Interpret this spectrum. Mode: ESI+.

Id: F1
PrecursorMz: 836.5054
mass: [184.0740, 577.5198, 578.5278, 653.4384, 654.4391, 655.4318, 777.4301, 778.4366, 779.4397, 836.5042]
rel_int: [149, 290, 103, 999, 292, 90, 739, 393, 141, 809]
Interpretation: Ion formula probably C43H76NNaO11P+. Observed at 8.2 min.
Annotated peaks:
836.5042 precursor
777.4301 C40H67NaO11P+ (loss of C3H9N)
655.4318 C34H65NaO8P+ (loss of C9H11NO3)
577.5198 C37H69O4+

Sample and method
Source given for the study: food metagenome
Mass spectrometer: maXis
Method: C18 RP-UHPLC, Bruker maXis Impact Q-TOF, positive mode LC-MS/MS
Material: food and beverage
Extract: ethanol
Project: Global Foodomics dataset 3500
